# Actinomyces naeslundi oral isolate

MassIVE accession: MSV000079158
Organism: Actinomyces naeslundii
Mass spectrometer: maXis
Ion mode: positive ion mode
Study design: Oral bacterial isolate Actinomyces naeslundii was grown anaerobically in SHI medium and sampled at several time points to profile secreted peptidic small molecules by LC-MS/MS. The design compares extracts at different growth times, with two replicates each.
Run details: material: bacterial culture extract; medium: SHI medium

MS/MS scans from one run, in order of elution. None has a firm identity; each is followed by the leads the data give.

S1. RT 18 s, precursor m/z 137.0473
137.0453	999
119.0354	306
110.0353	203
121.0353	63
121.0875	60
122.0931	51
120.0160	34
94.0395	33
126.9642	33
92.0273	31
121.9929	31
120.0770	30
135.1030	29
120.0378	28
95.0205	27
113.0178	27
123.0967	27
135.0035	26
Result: Likely formula C5H4N4O ([M+H]+, ion C5H5N4O+). Confidence 0.81.
Peak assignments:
  94.0395 C4H4N3+ loss of HNCO
  110.0353 C4H4N3O+ loss of HCN
  119.0354 C5H3N4+ loss of H2O
  137.0453 C5H5N4O+ (precursor)
Chance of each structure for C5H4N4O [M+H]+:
  Allopurinol, Oc1ncnc2n[nH]cc12, p=0.17
  Hypoxanthine, Oc1ncnc2nc[nH]c12, p=0.08
  not listed, p=0.75

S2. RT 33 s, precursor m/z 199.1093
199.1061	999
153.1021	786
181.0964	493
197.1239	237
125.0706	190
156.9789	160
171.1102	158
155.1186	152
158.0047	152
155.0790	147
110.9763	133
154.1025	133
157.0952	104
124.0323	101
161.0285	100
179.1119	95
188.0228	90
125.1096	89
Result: Best ion formula, uncertain: C9H15N2O3+.

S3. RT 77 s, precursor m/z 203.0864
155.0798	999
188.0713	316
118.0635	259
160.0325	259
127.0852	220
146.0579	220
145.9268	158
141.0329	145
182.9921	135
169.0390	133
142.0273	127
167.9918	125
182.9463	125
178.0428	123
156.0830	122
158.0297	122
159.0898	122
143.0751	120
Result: Best ion formula, uncertain: C8H15N2O2S+. This spectrum alone may not be enough to confirm it. Some main peaks are unassigned, so the spectrum may be mixed.

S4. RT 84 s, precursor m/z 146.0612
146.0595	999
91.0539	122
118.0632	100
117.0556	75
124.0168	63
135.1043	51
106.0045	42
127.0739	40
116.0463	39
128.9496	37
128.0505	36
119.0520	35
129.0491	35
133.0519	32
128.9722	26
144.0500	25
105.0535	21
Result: The ion is C9H8NO+.

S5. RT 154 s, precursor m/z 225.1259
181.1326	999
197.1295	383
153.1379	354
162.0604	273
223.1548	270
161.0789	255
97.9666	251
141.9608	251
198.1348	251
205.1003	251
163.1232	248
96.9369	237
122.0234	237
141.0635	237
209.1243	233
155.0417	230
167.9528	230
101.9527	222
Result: Best ion formula, uncertain: C11H17N2O3+. Another ion of the same compound would help confirm this. Some main peaks are unassigned, so the spectrum may be mixed.

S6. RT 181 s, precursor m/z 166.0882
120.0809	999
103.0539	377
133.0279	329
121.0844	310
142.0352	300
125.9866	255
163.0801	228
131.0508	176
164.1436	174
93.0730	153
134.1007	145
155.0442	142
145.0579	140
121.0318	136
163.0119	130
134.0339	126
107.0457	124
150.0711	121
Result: Best ion formula, uncertain: C9H12NO2+. Possibly formed in the source. Some main peaks are unassigned, so the spectrum may be mixed.

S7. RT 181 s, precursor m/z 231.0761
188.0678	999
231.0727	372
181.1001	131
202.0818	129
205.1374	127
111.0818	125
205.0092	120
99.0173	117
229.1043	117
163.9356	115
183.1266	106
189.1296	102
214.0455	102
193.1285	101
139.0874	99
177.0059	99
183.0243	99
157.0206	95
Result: The ion is C10H12N2NaO3+. Another ion of the same compound would help confirm this.

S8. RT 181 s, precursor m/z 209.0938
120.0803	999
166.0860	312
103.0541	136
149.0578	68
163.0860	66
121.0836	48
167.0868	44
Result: Likely N-carbamoylphenylalanine, NC(=O)NC(Cc1ccccc1)C(=O)O (C10H12N2O3, [M+H]+). Likely class: Carboxylic acids and derivatives. Confidence 0.73.
Peak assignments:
  103.0541 C8H7+ loss of C2H6N2O3
  120.0803 C8H10N+ phenylalanine immonium
  163.0860 C9H11N2O+ loss of CH2O2
  166.0860 C9H12NO2+ loss of HNCO
Chance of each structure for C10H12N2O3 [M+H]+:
  N-carbamoylphenylalanine, NC(=O)NC(Cc1ccccc1)C(=O)O, p=0.73
  not listed, p=0.27

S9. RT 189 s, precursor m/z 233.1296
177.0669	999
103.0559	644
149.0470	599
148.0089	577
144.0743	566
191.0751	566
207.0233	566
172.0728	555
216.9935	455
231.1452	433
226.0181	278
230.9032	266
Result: Best ion formula, uncertain: C11H18N2NaO2+. Another ion of the same compound would help confirm this.

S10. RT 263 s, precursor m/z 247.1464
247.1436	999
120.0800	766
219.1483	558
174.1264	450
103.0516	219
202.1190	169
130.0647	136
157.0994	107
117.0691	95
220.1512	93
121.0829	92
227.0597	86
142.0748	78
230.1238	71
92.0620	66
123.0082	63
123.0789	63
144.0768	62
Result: Best ion formula, uncertain: C14H19N2O2+. Confidence 0.55.
Peak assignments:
  117.0691 C9H9+ loss of C5H10N2O2
  120.0800 C8H10N+ loss of C6H9NO2
  130.0647 C9H8N+ loss of C5H11NO2
  174.1264 C12H16N+ loss of C2H3NO2
  219.1483 C13H19N2O+ loss of CO
  247.1436 C14H19N2O2+ (precursor)

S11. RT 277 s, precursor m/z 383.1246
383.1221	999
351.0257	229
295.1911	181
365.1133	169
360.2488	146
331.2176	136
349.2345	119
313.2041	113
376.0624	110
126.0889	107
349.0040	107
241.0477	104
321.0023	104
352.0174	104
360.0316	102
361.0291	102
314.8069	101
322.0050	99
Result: Best ion formula, uncertain: C18H20N2NaO6+. Another ion of the same compound would help confirm this. Some main peaks are unassigned, so the spectrum may be mixed.

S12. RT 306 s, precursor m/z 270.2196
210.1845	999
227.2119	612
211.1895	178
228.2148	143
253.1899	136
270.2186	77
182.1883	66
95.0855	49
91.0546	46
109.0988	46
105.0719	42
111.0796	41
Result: Likely formula C14H27N3O2 ([M+H]+, ion C14H28N3O2+). Confidence 0.85.
Peak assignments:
  91.0546 C7H7+ loss of C7H21N3O2
  95.0855 C7H11+ loss of C7H17N3O2
  111.0796 C7H11O+ loss of C7H17N3O
  210.1845 C13H24NO+ loss of CH4N2O
  227.2119 C13H27N2O+ loss of HNCO
  253.1899 C14H25N2O2+ loss of NH3
  270.2186 C14H28N3O2+ (precursor)

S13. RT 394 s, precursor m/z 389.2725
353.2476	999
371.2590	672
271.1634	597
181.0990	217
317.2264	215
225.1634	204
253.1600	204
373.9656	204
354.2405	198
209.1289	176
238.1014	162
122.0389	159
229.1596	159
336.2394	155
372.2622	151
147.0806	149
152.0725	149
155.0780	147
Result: Best ion formula, uncertain: C24H37O4+. Some main peaks are unassigned, so the spectrum may be mixed.

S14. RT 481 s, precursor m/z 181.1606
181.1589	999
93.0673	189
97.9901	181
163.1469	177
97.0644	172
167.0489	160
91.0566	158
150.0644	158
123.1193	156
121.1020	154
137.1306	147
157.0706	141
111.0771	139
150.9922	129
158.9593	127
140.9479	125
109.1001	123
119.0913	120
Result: The ion is C12H21O+. A better scan would help confirm this. Some main peaks are unassigned, so the spectrum may be mixed.

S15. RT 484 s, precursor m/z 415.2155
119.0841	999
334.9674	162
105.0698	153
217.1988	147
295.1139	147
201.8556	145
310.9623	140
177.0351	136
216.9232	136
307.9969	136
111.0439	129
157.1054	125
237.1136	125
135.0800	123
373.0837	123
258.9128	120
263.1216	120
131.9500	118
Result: Best ion formula, uncertain: C22H32NaO6+. A better scan would help confirm this.

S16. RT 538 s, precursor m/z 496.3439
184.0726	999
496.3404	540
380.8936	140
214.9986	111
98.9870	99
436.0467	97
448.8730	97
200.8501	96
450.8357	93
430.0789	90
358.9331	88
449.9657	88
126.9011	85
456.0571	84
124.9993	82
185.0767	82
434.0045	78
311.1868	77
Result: The ion is C24H51NO7P+. A better scan would help confirm this. Confidence 0.93.
Peak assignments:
  124.9993 C2H6O4P+
  184.0726 C5H15NO4P+
  496.3404 C24H51NO7P+ (precursor)

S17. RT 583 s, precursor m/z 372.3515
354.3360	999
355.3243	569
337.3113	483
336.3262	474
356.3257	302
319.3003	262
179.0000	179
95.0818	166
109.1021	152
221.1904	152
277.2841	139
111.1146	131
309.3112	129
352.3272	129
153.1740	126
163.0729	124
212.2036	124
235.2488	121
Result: Best ion formula, uncertain: C22H46NO3+. A better scan would help confirm this.

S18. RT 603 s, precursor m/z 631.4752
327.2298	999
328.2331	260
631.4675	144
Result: Best ion formula, uncertain: C40H64NaO4+. Confidence 0.72.

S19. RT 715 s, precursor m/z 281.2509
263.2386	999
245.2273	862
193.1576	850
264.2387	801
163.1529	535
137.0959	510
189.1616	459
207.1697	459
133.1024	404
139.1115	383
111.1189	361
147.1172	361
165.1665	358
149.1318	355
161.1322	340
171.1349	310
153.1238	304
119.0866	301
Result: Best ion formula, uncertain: C18H33O2+.

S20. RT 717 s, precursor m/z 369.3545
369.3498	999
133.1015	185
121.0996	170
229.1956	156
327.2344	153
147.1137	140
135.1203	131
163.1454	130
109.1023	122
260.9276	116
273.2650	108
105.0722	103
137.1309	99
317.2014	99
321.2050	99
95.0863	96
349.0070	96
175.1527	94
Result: Best ion formula, uncertain: C27H45+.

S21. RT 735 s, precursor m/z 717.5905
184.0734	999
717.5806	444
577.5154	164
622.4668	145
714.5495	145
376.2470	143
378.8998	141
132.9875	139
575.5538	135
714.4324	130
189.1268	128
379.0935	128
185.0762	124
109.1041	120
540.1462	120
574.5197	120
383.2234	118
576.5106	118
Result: Likely the lipid SM 35:1;O2 (C40H81N2O6P, [M+H]+).

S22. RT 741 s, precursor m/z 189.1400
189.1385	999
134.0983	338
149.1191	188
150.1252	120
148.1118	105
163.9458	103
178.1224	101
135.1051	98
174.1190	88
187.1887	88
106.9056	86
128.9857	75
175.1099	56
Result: Best ion formula, uncertain: C12H17N2+. This spectrum alone may not be enough to confirm it.

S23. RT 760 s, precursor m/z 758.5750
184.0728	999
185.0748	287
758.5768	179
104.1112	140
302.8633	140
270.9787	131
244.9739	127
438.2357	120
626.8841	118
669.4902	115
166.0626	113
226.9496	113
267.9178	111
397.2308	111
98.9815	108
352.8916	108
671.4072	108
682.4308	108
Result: Best ion formula, uncertain: C42H81NO8P+.

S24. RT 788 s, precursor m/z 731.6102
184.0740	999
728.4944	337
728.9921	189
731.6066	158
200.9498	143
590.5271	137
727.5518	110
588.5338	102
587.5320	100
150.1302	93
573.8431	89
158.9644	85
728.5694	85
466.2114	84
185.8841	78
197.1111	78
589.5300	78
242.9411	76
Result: Best ion formula, uncertain: C41H84N2O6P+. Confidence 0.90.
Peak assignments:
  184.0740 C12H10NO+
  588.5338 C38H70NO3+ loss of C3H14NO3P
  589.5300 C35H74O4P+ loss of C6H10N2O2
  590.5271 C34H73NO4P+ loss of C7H11NO2
  731.6066 C41H84N2O6P+ (precursor)

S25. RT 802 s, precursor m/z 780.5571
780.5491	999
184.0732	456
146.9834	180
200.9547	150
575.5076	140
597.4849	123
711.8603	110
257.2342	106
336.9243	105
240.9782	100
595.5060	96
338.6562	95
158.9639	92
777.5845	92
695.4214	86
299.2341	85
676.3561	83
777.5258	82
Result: Best ion formula, uncertain: C42H80NNaO8P+. Another ion of the same compound would help confirm this.
